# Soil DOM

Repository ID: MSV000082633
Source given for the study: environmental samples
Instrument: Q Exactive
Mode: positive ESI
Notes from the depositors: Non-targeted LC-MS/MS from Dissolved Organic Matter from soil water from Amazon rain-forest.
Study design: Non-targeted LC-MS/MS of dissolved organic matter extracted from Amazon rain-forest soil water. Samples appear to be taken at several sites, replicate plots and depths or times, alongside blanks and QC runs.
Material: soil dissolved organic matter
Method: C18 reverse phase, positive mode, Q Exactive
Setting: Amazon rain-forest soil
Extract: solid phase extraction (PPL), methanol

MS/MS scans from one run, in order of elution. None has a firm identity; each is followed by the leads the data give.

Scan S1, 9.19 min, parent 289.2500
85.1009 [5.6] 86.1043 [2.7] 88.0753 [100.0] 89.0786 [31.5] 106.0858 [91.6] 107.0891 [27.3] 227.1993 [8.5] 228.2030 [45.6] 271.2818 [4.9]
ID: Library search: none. Formula: undetermined. Small ions: 106.0858 C4H12NO2+, 88.0753 C4H10NO+, 85.1009 C6H13+.

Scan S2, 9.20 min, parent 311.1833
111.0435 [4.2](C6H7O2+) 153.0539 [8.4](C8H9O3+) 181.0486 [4.4](C9H9O4+) 181.1213 [3.0] 191.1057 [4.9](C12H15O2+) 209.1162 [100.0](C12H17O3+) 237.1110 [66.1](C13H17O4+ loss of C4H10O) 255.1215 [12.0](C13H19O5+ loss of C4H8) 293.1733 [5.8](C17H25O4+ loss of H2O) 311.1843 [5.1](C17H27O5+ precursor)
ID: Best ion formula, uncertain: C17H27O5+.

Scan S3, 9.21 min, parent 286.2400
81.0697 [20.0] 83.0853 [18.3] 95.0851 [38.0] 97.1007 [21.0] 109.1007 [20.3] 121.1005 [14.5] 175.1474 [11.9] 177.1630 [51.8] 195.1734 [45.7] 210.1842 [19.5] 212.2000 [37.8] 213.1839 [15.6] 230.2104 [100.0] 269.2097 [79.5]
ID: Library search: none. Formula: undetermined. Small ions: 83.0853 C6H11+, 81.0697 C6H9+.

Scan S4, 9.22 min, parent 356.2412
153.0538 [2.9] 209.1162 [63.3](C12H17O3+) 237.1111 [100.0] 255.1216 [32.7](C13H19O5+) 293.1728 [21.6](C17H25O4+ loss of C2H9NO) 311.1837 [58.6](C17H27O5+ loss of C2H7N)
ID: C19H34NO5+; most likely C19H30O5 as [M+NH4]+. No structure assigned.

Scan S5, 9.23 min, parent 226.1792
81.0697 [48.7](C6H9+) 83.0853 [18.6](C6H11+) 84.9594 [50.0] 85.0645 [17.7](C5H9O+) 95.0851 [100.0](C7H11+) 109.1007 [18.0](C8H13+) 119.0851 [17.9](C9H11+) 143.9962 [28.4] 161.1319 [70.0](C12H17+ loss of CH7NO2) 162.0067 [82.4] 179.1422 [43.3](C12H19O+ loss of CH5NO) 197.1525 [20.6](C12H21O2+ loss of CH3N) 208.1681 [19.5](C13H22NO+ loss of H2O) 226.1791 [69.6](C13H24NO2+ precursor)
ID: Best ion formula, uncertain: C13H24NO2+.

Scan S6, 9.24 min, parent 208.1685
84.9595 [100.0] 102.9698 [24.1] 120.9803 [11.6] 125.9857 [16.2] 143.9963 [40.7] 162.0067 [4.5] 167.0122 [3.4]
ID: Best ion formula, uncertain: C13H22NO+. This ion alone may not settle the call. Some main peaks are unassigned, so the spectrum may be mixed.

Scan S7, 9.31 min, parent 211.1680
81.0696 [48.5](C6H9+) 83.0852 [37.0](C6H11+) 93.0695 [22.6](C7H9+) 95.0851 [100.0](C7H11+) 97.0643 [17.9](C6H9O+) 97.1007 [29.4](C7H13+) 109.1006 [59.5](C8H13+) 119.0849 [34.6] 133.1005 [39.1](C10H13+ loss of C3H10O2) 147.1161 [19.5](C11H15+ loss of C2H8O2) 151.1474 [18.1](C11H19+ loss of C2H4O2) 175.1473 [84.9](C13H19+ loss of 2 H2O) 193.1577 [31.0](C13H21O+ loss of H2O) 211.1682 [20.5](C13H23O2+ precursor)
ID: Likely the lipid FA 13:1;O (C13H24O3, [M+H-H2O]+).

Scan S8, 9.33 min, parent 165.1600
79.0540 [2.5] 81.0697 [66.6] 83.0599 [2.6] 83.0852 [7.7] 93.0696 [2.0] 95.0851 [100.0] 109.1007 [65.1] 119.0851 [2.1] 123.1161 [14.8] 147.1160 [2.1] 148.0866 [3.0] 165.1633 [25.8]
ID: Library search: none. Formula: undetermined.

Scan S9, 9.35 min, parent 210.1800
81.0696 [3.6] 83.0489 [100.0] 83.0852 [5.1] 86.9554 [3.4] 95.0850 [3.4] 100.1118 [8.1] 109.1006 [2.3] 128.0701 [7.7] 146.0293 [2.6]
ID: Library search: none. Formula: undetermined.

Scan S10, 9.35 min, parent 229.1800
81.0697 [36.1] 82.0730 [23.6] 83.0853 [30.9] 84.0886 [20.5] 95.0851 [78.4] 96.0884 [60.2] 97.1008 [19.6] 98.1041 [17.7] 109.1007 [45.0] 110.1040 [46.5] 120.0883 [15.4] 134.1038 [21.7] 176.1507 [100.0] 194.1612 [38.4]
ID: C13H25O3+; most likely C13H24O3 as [M+H]+. No structure assigned. Some main peaks are unassigned, so the spectrum may be mixed.

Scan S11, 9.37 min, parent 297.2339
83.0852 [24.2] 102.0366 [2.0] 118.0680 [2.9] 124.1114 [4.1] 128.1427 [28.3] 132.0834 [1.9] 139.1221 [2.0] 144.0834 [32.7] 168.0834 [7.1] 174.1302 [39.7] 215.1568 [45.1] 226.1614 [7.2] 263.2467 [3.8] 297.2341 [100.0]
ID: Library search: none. Candidate ion formulas, none certain: C17H33N2S+ (98% of fragment height). Top candidate: [M+H]+ of C17H32N2S. If C17H33N2S+: main product ions: 263.2467 C17H31N2+, 226.1614 C13H24NS+, 215.1568 C11H23N2S+, 174.1302 C9H20NS+, 168.0834 C9H14NS+, 144.0834 C7H14NS+, 139.1221 C8H15N2+, 132.0834 C6H14NS+, 128.1427 C8H18N+, 124.1114 C8H14N+, 118.0680 C5H12NS+, 102.0366 C4H8NS+, 83.0852 C6H11+.

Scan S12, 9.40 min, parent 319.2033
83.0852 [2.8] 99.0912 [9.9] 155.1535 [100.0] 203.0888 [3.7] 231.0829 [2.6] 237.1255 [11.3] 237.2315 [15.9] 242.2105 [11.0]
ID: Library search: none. Candidate ion formulas, none certain: C15H31N2O3S+ (80% of fragment height). Small ions: 155.1535 C9H19N2+, 99.0912 C5H11N2+.

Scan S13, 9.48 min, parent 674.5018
101.0957 [2.2] 115.0749 [13.9](C6H11O2+) 117.0904 [100.0](C6H13O2+) 175.1320 [40.6](C9H19O3+) 233.1736 [11.6](C12H25O4+) 291.2155 [3.4]
ID: [M+NH4]+ of C33H68O12, probably PPG (11), CC(O)COC(C)COC(C)COC(C)COC(C)COC(C)COC(C)COC(C)COC(C)COC(C)COC(C)CO. Class: Organooxygen compounds.
Ranked candidates for C33H68O12 [M+NH4]+: 0.70 PPG (11), CC(O)COC(C)COC(C)COC(C)COC(C)COC(C)COC(C)COC(C)COC(C)COC(C)COC(C)CO; 0.30 something else

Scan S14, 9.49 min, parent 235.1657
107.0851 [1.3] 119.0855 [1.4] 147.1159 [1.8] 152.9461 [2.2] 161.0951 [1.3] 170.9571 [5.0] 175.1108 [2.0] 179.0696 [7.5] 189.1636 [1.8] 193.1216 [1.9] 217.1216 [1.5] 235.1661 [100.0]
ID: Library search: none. Formula: undetermined.

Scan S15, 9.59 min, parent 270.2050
81.0696 [37.9](C6H9+) 83.0853 [21.4](C6H11+) 95.0852 [35.7](C7H11+) 97.1008 [20.6](C7H13+) 107.0851 [40.7](C8H11+) 109.1006 [24.6](C8H13+) 111.0799 [9.2](C7H11O+) 121.1004 [34.8](C9H13+) 149.1323 [14.0](C11H17+) 163.1475 [99.5](C12H19+) 173.1320 [58.0](C13H17+ loss of C2H11NO3) 181.1582 [69.6](C12H21O+ loss of C3H7NO2) 238.1786 [45.4](C14H24NO2+ loss of CH4O) 259.1893 [100.0]
ID: Composition C15H28NO3+; not identified further.

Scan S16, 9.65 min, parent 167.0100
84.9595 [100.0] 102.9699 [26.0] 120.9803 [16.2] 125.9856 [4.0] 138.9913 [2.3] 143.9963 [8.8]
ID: Reads as calcium adduct ion (CaC3H8N2O2Na+).

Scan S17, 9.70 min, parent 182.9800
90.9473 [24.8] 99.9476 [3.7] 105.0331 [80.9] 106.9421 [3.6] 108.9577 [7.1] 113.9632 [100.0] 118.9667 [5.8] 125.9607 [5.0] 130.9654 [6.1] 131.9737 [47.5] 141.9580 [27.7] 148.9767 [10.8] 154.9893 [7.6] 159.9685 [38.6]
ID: Likely inorganic or metal-containing ion.

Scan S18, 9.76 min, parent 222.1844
81.0698 [15.4](C6H9+) 91.0540 [5.0](C7H7+) 95.0851 [21.0](C7H11+) 107.0852 [13.3](C8H11+) 111.9679 [22.6] 119.0488 [9.4](C8H7O+) 129.9781 [3.9] 139.9626 [25.5] 157.9732 [23.2] 163.0386 [4.8] 178.1226 [8.8](C11H16NO+ loss of C3H8) 187.1481 [4.6](C14H19+ loss of H2O + NH3) 194.1894 [24.5](C13H24N+ loss of CO) 222.1843 [100.0](C14H24NO+ precursor)
ID: Composition C14H24NO+; not identified further. This ion alone may not settle the call.

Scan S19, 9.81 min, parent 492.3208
251.0457 [46.8](C12H12O4P+) 307.1076 [53.4](C16H20O4P+) 363.1706 [100.0](C20H28O4P+) 419.2328 [39.1](C24H36O4P+ loss of C4H11N) 475.2963 [11.6](C28H44O4P+ loss of NH3)
ID: [M+NH4]+ of C28H43O4P; best candidate, uncertain: bis(2,4-ditert-butylphenyl) hydrogen phosphate, CC(C)(C)c1ccc(OP(=O)(O)Oc2ccc(C(C)(C)C)cc2C(C)(C)C)c(C(C)(C)C)c1. Class: Organic phosphoric acids and derivatives.
Ranked candidates for C28H43O4P [M+NH4]+: 0.64 bis(2,4-ditert-butylphenyl) hydrogen phosphate, CC(C)(C)c1ccc(OP(=O)(O)Oc2ccc(C(C)(C)C)cc2C(C)(C)C)c(C(C)(C)C)c1; 0.04 bis(2,6-ditert-butylphenyl) hydrogen phosphate, CC(C)(C)c1cccc(C(C)(C)C)c1OP(=O)(O)Oc1c(C(C)(C)C)cccc1C(C)(C)C; 0.03 bis(3,5-ditert-butylphenyl) hydrogen phosphate, CC(C)(C)c1cc(OP(=O)(O)Oc2cc(C(C)(C)C)cc(C(C)(C)C)c2)cc(C(C)(C)C)c1; 0.29 something else

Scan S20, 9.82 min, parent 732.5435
87.0439 [3.1] 99.0804 [3.8] 115.0750 [19.8](C6H11O2+) 117.0904 [100.0](C6H13O2+) 122.0458 [2.5] 129.0437 [2.5] 175.1321 [39.6](C9H19O3+) 233.1741 [14.0](C12H25O4+) 367.1795 [2.9]
ID: [M+NH4]+ of C36H74O13, probably PPG (12), CC(O)COC(C)COC(C)COC(C)COC(C)COC(C)COC(C)COC(C)COC(C)COC(C)COC(C)COC(C)CO. Class: Organooxygen compounds.
Ranked candidates for C36H74O13 [M+NH4]+: 0.89 PPG (12), CC(O)COC(C)COC(C)COC(C)COC(C)COC(C)COC(C)COC(C)COC(C)COC(C)COC(C)COC(C)CO; 0.11 something else

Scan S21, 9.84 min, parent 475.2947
251.0457 [86.6](C12H12O4P+) 307.1077 [76.2](C16H20O4P+) 363.1706 [100.0](C20H28O4P+) 419.2312 [14.2](C24H36O4P+ loss of C4H8)
ID: [M+H]+ of C28H43O4P; best candidate, uncertain: bis(2,4-ditert-butylphenyl) hydrogen phosphate, CC(C)(C)c1ccc(OP(=O)(O)Oc2ccc(C(C)(C)C)cc2C(C)(C)C)c(C(C)(C)C)c1. Class: Organic phosphoric acids and derivatives.
Ranked candidates for C28H43O4P [M+H]+: 0.59 bis(2,4-ditert-butylphenyl) hydrogen phosphate, CC(C)(C)c1ccc(OP(=O)(O)Oc2ccc(C(C)(C)C)cc2C(C)(C)C)c(C(C)(C)C)c1; 0.41 something else

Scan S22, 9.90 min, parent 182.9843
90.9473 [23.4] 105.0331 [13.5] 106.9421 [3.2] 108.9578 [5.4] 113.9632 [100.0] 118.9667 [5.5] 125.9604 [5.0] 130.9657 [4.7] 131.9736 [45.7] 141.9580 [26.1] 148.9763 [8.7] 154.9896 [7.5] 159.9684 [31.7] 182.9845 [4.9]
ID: Reads as iron adduct ion (FeC5H7N2O2+).

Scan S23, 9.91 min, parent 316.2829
88.0753 [100.0](C4H10NO+) 106.0858 [26.7](C4H12NO2+) 150.0625 [2.2] 255.2306 [48.5](C16H31O2+ loss of C2H7NO) 267.1939 [2.8] 316.2827 [33.4](C18H38NO3+ precursor)
ID: Likely N,N-bis(2-hydroxyethyl)tetradecanamide, CCCCCCCCCCCCCC(=O)N(CCO)CCO or a close isomer (C18H37NO3, [M+H]+). Class: Fatty Acyls.
Ranked candidates for C18H37NO3 [M+H]+: 0.72 N,N-bis(2-hydroxyethyl)tetradecanamide, CCCCCCCCCCCCCC(=O)N(CCO)CCO; 0.28 something else

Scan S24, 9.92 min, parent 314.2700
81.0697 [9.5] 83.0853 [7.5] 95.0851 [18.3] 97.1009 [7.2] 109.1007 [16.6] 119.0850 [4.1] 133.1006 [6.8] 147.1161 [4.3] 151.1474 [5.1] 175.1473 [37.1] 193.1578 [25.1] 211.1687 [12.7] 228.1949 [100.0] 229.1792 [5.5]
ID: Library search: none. Formula: undetermined. Small ions: 151.1474 C11H19+, 109.1007 C8H13+, 97.1009 C7H13+, 95.0851 C7H11+, 83.0853 C6H11+, 81.0697 C6H9+.

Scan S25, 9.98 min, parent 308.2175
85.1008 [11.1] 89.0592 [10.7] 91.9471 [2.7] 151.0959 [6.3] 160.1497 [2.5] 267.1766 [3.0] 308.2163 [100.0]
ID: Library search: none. Formula: undetermined. Small ions: 151.0959 C6H15O4+, 89.0592 C4H9O2+, 85.1008 C6H13+.

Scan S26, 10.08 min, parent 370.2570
153.0540 [3.2] 181.0484 [3.4] 191.1061 [2.1] 209.1163 [64.7](C12H17O3+) 237.1111 [100.0] 251.1260 [2.2] 269.1369 [43.9](C14H21O5+) 293.1731 [24.0](C17H25O4+ loss of C3H11NO) 325.1993 [50.7](C18H29O5+ loss of C2H7N)
ID: Best ion formula, uncertain: C20H36NO5+.

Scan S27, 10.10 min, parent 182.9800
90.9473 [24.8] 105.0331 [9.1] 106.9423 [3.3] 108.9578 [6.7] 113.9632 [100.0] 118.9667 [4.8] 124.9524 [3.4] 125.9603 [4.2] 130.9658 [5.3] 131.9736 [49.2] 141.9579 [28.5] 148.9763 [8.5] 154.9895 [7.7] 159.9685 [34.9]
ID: Likely inorganic or metal-containing ion.

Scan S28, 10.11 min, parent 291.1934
85.1009 [16.8](C6H13+) 89.0594 [20.3] 133.0852 [6.0] 151.0959 [10.1] 249.1837 [100.0](C16H25O2+ loss of C2H2O) 291.1938 [52.3](C18H27O3+ precursor)
ID: C18H27O3+; most likely C18H26O3 as [M+H]+. No structure assigned.

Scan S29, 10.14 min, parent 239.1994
81.0696 [81.4](C6H9+) 83.0854 [64.0](C6H11+) 85.0643 [42.2](C5H9O+) 95.0852 [89.9](C7H11+) 97.1006 [85.2](C7H13+) 109.1005 [50.6](C8H13+) 121.1007 [58.3](C9H13+) 123.1158 [36.9](C9H15+) 133.1003 [50.1] 147.1160 [33.7] 157.1692 [88.8] 203.1785 [100.0](C15H23+ loss of 2 H2O) 221.1886 [39.6](C15H25O+ loss of H2O) 239.1989 [36.7](C15H27O2+ precursor)
ID: C15H27O2+; most likely C15H26O2 as [M+H]+. No structure assigned.
